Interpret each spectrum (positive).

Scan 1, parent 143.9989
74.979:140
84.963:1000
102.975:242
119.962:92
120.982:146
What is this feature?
Reads as inorganic or metal-containing ion. Observed at 1.2 min.

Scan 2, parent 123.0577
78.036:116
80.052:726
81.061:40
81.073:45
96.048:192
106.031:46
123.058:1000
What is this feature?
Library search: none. Formula: undetermined. Losses from the precursor: HCN to 96.048, HNCO to 80.052, CH3NO to 78.036. Observed at 1.2 min.

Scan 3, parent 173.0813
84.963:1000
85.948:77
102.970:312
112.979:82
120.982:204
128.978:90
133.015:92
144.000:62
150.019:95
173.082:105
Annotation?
Reads as inorganic or metal-containing ion. Observed at 1.2 min.

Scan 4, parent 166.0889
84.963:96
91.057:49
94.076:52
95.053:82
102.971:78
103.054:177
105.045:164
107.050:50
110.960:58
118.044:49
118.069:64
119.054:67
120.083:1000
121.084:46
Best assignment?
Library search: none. Candidate ion formulas, none certain: C6H16NO2S+ (score 0.17, explains 31%). Losses from the precursor: CH2O2 to 120.083. Low-mass fragments fit 107.050 C7H7O+. Observed at 0.5 min.

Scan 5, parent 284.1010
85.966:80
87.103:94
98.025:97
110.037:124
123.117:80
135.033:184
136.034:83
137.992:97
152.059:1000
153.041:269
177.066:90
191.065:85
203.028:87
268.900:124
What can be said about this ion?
C10H14N5O5+; most likely C10H13N5O5 as [M+H]+. No structure assigned. A better scan would help confirm this. Observed at 0.7 min.
Possible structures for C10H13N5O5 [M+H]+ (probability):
23% Guanosine, Nc1nc2c(ncn2C2OC(CO)C(O)C2O)c(=O)[nH]1
3% Crotonoside, Nc1nc(O)nc2c1ncn2C1OC(CO)C(O)C1O
74% not listed
Peaks:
177.066 C9H9N2O2+ (CH5N3O3 lost)
153.041 C5H5N4O2+ (C5H9NO3 lost)
152.059 C7H8N2O2+•
110.037 C6H6O2+•

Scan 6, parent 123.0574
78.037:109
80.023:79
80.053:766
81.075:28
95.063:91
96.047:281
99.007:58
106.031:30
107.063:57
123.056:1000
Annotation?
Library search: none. Formula: undetermined. Losses from the precursor: HCN to 96.047, CO to 95.063, CH3NO to 78.037. Observed at 1.2 min.

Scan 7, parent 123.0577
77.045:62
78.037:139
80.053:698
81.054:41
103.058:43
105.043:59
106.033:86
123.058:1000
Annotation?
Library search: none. Formula: undetermined. Losses from the precursor: HNCO to 80.053, CH3NO to 78.037. Observed at 1.2 min.

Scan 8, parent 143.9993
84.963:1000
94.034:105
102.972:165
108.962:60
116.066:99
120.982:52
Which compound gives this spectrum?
Reads as inorganic or metal-containing ion. Observed at 1.2 min.

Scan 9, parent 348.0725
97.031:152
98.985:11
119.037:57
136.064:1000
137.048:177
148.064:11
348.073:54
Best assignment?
[M+H]+ of C10H14N5O7P, probably adenosine 5'-monophosphate, Nc1ncnc2c1ncn2C1OC(COP(=O)(O)O)C(O)C1O. Likely class: Purine nucleotides. Observed at 0.4 min.
Possible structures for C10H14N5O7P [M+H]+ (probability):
81% adenosine 5'-monophosphate, Nc1ncnc2c1ncn2C1OC(COP(=O)(O)O)C(O)C1O
3% 3'-AMP, Nc1ncnc2c1ncn2C1OC(CO)C(OP(=O)(O)O)C1O
16% not listed

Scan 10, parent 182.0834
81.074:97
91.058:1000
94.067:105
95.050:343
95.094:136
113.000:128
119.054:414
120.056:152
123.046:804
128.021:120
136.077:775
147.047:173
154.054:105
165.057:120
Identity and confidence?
Ion formula probably C6H16NO3S+. A better scan would help confirm this. Observed at 0.4 min.

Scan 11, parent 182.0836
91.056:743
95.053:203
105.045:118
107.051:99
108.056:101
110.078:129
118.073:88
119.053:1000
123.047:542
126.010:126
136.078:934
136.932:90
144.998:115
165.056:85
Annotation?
Ion formula probably C6H16NO3S+. A better scan would help confirm this. Observed at 0.4 min.
Peaks:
136.078 C5H14NOS+ (CH2O2 lost)
123.047 C4H11O2S+ (C2H5NO lost)
119.053 C5H11OS+ (CH5NO2 lost)

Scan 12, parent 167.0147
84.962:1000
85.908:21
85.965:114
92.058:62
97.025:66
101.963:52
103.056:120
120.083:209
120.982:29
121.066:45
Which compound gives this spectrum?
Reads as inorganic or metal-containing ion. A better scan would help confirm this. Observed at 1.2 min.

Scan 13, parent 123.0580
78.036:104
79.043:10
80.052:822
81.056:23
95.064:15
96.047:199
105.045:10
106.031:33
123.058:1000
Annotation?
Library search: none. Formula: undetermined. Losses from the precursor: HCN to 96.047, HNCO to 80.052, CH3NO to 78.036. Observed at 0.4 min.

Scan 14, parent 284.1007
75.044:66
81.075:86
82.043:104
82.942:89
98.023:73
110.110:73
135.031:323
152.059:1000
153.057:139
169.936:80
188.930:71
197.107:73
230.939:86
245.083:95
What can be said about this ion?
C10H14N5O5+; most likely C10H13N5O5 as [M+H]+. No structure assigned. Observed at 0.6 min.
Possible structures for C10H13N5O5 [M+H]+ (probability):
13% Guanosine, Nc1nc2c(ncn2C2OC(CO)C(O)C2O)c(=O)[nH]1
3% Crotonoside, Nc1nc(O)nc2c1ncn2C1OC(CO)C(O)C1O
84% not listed
Peaks:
152.059 C7H8N2O2+•
135.031 C5H3N4O+ (C5H11NO4 lost)
98.023 C4H4NO2+ (C6H10N4O3 lost)
75.044 C3H7O2+

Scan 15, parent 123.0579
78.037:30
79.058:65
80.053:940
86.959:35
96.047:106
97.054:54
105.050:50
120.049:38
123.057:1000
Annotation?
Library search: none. Formula: undetermined. Losses from the precursor: HCN to 96.047, HNCO to 80.053. Observed at 1.2 min.

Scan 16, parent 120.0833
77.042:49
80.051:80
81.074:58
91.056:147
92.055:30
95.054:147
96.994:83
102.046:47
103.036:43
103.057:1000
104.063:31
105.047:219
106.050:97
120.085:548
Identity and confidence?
The ion is C5H14NS+. A better scan would help confirm this. Observed at 1.0 min.
Peaks:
120.085 precursor
103.057 C5H11S+ (NH3 lost)
77.042 C3H9S+ (C2H5N lost)

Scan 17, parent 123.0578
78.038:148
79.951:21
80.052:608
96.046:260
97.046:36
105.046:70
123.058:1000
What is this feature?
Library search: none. Formula: undetermined. Losses from the precursor: H2O to 105.046, HNCO to 80.052. Observed at 1.2 min.

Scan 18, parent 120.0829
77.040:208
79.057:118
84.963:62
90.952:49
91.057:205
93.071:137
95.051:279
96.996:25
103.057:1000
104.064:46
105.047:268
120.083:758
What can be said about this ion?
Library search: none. Formula: undetermined. Losses from the precursor: NH3 to 103.057. Low-mass fragments fit 93.071 C7H9+, 77.040 C6H5+. Observed at 1.0 min.

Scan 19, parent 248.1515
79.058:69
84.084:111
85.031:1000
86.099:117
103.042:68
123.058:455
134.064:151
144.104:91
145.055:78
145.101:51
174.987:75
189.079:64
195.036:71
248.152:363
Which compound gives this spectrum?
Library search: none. Formula: undetermined. Losses from the precursor: C6H10O5 to 86.099. Observed at 0.4 min.

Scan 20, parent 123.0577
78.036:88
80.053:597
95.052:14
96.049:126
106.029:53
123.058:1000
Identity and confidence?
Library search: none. Formula: undetermined. Losses from the precursor: HNCO to 80.053, CH3NO to 78.036. Observed at 1.2 min.

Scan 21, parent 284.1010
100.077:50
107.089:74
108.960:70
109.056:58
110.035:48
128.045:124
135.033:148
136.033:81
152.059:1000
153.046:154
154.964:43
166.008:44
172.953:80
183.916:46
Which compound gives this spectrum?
The ion is C10H14N5O5+. A better scan would help confirm this. Observed at 0.7 min.

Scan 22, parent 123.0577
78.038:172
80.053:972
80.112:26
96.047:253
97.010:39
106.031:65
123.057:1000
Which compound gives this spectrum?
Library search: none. Formula: undetermined. Losses from the precursor: HCN to 96.047, HNCO to 80.053. Observed at 0.9 min.

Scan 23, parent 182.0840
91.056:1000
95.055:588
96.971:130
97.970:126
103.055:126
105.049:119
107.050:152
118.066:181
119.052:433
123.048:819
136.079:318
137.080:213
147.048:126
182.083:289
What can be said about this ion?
Ion formula probably C6H16NO3S+. A better scan would help confirm this. Observed at 0.4 min.

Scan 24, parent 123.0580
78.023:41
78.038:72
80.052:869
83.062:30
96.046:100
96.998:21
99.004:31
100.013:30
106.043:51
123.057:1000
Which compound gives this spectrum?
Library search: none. Formula: undetermined. Losses from the precursor: HCN to 96.046, HNCO to 80.052. Observed at 0.9 min.

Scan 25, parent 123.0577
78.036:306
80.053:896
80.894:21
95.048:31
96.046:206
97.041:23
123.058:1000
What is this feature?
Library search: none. Formula: undetermined. Losses from the precursor: HCN to 96.046, CH3NO to 78.036. Observed at 0.9 min.

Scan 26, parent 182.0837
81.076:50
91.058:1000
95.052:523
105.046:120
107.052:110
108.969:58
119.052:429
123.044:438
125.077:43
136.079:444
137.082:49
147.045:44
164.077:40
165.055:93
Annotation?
Ion formula probably C6H16NO3S+. A better scan would help confirm this. Observed at 0.5 min.
Peaks:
136.079 C5H14NOS+ (CH2O2 lost)
119.052 C5H11OS+ (CH5NO2 lost)
91.058 C4H11S+ (C2H5NO3 lost)

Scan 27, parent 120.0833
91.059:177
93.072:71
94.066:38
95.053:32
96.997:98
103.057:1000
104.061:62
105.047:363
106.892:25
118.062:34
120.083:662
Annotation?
Ion formula probably C5H14NS+. A better scan would help confirm this. Observed at 1.0 min.
Peaks:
120.083 precursor
103.057 C5H11S+ (NH3 lost)

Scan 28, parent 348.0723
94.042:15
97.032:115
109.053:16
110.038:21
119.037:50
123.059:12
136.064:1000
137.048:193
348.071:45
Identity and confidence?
[M+H]+ of C10H14N5O7P, probably adenosine 5'-monophosphate, Nc1ncnc2c1ncn2C1OC(COP(=O)(O)O)C(O)C1O. Observed at 0.4 min.
Possible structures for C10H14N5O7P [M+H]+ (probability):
81% adenosine 5'-monophosphate, Nc1ncnc2c1ncn2C1OC(COP(=O)(O)O)C(O)C1O
3% 3'-AMP, Nc1ncnc2c1ncn2C1OC(CO)C(OP(=O)(O)O)C1O
16% not listed

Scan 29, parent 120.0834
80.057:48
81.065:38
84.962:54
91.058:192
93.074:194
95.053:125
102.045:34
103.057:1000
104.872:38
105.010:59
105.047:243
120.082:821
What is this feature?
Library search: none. Candidate ion formulas, none certain: C5H14NS+ (score 0.34, explains 36%). Losses from the precursor: NH3 to 103.057. Observed at 1.1 min.

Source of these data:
Source: Mus musculus
MS platform: maXis
Material: heart tissue
Health: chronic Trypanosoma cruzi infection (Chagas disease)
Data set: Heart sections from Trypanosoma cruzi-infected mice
